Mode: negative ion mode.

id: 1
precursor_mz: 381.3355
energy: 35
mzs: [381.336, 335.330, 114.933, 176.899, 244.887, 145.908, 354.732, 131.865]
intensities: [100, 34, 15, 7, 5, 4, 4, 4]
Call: Best ion formula, uncertain: C24H45O3-. A better scan would help confirm this. Eluted at 205 s.

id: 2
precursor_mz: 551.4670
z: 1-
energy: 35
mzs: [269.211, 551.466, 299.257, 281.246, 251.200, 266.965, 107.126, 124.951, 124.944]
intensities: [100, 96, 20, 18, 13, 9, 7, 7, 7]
ion: ["C16H29O3-", "C34H63O5- precursor", "C18H35O3-", "C18H33O2-", "C16H27O2-", null, null, null, null]
Call: Likely formula C34H64O5 ([M-H]-, ion C34H63O5-). Eluted at 206 s.
Ranked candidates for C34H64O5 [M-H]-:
- CCCCCCCC(CCCCCCCCCC(=O)O)OC(=O)CCCCCCCC=CCCCCCCO (in silico) 0.06
- CCCCCCCCCC(CCCCCCCC(=O)O)OC(=O)CCCCCCCC=CCCCCCCO (in silico) 0.05
- not listed 0.89

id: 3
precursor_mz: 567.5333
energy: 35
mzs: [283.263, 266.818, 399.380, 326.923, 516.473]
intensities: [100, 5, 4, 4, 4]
ion: ["C18H35O2-", null, "C25H51O3-", null, null]
Call: Best ion formula, uncertain: C36H71O4-. Eluted at 206 s.

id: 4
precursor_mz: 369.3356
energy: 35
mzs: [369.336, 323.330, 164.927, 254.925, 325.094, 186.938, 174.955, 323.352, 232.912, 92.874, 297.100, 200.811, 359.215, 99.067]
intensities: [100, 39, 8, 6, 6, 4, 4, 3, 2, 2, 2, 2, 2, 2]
ion: ["C23H45O3- precursor", "C22H43O- (CH2O2 lost)", null, null, null, null, null, null, null, null, null, null, null, null]
Call: Best ion formula, uncertain: C23H45O3-. Class: Fatty Acyls. The spectrum may be mixed. Eluted at 207 s.

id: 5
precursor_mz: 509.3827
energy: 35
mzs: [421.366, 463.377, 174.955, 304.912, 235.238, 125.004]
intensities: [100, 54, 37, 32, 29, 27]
ion: ["C27H49O3- (C3H4O3 lost)", "C29H51O4- (CH2O2 lost)", null, null, null, null]
Call: Ion formula C30H53O6-; adduct and structure open. A better scan would help confirm this. The spectrum may be mixed. Eluted at 207 s.

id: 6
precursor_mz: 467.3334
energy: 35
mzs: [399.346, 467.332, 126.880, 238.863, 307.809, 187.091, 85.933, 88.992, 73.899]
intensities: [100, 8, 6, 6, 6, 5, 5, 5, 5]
ion: ["C24H47O4- (CHNaO2 lost)", "C25H48NaO6- precursor", null, null, null, null, null, null, null]
Call: Tentatively 2,3-dihydroxytetracosanoic acid, CCCCCCCCCCCCCCCCCCCCCC(O)C(O)C(=O)O or a related isomer (C24H48O4, [M-H+HCOONa]-). Another ion of the same compound would help confirm this. Eluted at 207 s.

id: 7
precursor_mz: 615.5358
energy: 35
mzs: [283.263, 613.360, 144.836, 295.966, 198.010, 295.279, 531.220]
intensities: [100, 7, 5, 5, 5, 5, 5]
ion: ["C18H35O2-", null, null, null, null, null, null]
Call: Best ion formula, uncertain: C40H71O4-. Eluted at 208 s.

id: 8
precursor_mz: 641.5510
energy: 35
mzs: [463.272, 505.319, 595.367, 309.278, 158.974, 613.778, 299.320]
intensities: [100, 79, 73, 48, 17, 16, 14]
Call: Likely formula C42H74O4 ([M-H]-, ion C42H73O4-). Much of the strong signal is not assigned to this ion. The spectrum may be mixed. Eluted at 208 s.

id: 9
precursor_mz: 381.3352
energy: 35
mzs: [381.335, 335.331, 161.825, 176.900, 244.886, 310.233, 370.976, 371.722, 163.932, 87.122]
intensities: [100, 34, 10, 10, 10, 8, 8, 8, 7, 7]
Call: Best ion formula, uncertain: C24H45O3-. A better scan would help confirm this. Eluted at 208 s.

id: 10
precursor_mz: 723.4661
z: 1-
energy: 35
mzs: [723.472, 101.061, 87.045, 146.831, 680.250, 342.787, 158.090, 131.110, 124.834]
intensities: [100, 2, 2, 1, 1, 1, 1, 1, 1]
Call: [M-H]- of C40H68O11; best candidate, uncertain: Nigericin, COC1CC(CC2CCC(C)C(C(C)C(=O)O)O2)OC2(OC(C)(C3CCC(C)(C4OC(C5OC(O)(CO)C(C)CC5C)CC4C)O3)CC2C)C1C. Eluted at 209 s.

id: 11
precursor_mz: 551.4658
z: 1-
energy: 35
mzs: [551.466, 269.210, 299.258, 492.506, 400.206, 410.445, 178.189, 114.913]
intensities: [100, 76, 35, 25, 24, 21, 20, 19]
ion: ["C34H63O5- precursor", "C16H29O3-", "C18H35O3-", null, null, null, null, null]
Call: Tentatively 17-heptadecan-9-yloxy-9,17-dioxoheptadecanoic acid, CCCCCCCCC(CCCCCCCC)OC(=O)CCCCCCCC(=O)CCCCCCCC(=O)O or a related isomer (C34H64O5, [M-H]-). Class: Fatty Acyls. A better scan would help confirm this. Eluted at 209 s.

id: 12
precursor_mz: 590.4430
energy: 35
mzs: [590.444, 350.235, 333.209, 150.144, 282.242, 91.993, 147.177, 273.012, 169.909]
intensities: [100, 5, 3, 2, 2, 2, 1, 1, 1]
ion: ["C32H64NO6S- precursor", "C17H36NO4S-", "C17H33O4S-", null, "C17H32NO2-", null, null, null, null]
Call: Tentatively CC(C)CCCCCCCCCCCC(O)C(CS(=O)(=O)O)NC(=O)C(O)CCCCCCCCCCC(C)C or a related isomer (C32H65NO6S, [M-H]-). A better scan would help confirm this. Eluted at 209 s.
Ranked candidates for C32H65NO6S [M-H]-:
- CC(C)CCCCCCCCCCCC(O)C(CS(=O)(=O)O)NC(=O)C(O)CCCCCCCCCCC(C)C 0.40
- CCCCCCCCCCCCCCC(O)C(CS(=O)(=O)O)NC(=O)C(O)CCCCCCCCCCCCC 0.21
- not listed 0.39

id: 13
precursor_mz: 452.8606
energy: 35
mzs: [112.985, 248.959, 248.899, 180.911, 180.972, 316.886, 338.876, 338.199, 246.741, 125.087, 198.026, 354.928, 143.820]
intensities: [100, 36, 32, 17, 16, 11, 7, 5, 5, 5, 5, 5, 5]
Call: Reads as inorganic or metal-containing ion. The spectrum may be mixed. Eluted at 210 s.

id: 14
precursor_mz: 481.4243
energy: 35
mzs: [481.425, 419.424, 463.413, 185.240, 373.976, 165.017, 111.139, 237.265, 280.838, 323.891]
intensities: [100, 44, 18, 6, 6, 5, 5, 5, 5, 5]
ion: ["C30H57O4- precursor", "C29H55O- (CH2O3 lost)", "C30H55O3- (H2O lost)", null, null, null, null, null, null, null]
Call: Best ion formula, uncertain: C30H57O4-. Eluted at 210 s.
Ranked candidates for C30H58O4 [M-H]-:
- Equisetolic acid, O=C(O)CCCCCCCCCCCCCCCCCCCCCCCCCCCCC(=O)O 0.22
- 13,14-Dimethyloctacosanedioic acid, CC(CCCCCCCCCCCCCC(=O)O)C(C)CCCCCCCCCCCC(=O)O 0.09
- 2-ethyl-2,3-dihexylhexadecanedioic acid, CCCCCCC(CCCCCCCCCCCCC(=O)O)C(CC)(CCCCCC)C(=O)O 0.07
- not listed 0.62

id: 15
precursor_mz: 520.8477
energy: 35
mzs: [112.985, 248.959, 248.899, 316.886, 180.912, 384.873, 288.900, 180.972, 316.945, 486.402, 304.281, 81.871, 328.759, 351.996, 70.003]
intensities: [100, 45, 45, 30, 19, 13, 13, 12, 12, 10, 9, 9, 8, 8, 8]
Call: Reads as inorganic or metal-containing ion. The spectrum may be mixed. Eluted at 211 s.

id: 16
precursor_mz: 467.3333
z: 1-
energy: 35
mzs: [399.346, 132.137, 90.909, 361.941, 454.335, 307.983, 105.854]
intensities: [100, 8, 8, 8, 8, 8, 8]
ion: ["C24H47O4- (CHNaO2 lost)", null, null, null, null, null, null]
Call: Tentatively 2,3-dihydroxytetracosanoic acid, CCCCCCCCCCCCCCCCCCCCCC(O)C(O)C(=O)O or a related isomer (C24H48O4, [M-H+HCOONa]-). Another ion of the same compound would help confirm this. Eluted at 211 s.

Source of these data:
Organism: Homo sapiens
Acquired on: Obitrap ID-X Tribrid
Sample metadata: clinical group: deceased body donor; decomposition stage: Skeletonised; method: HILIC, negative ESI, metabolomics; material: tibial bone; time: 790 days post-mortem
Project: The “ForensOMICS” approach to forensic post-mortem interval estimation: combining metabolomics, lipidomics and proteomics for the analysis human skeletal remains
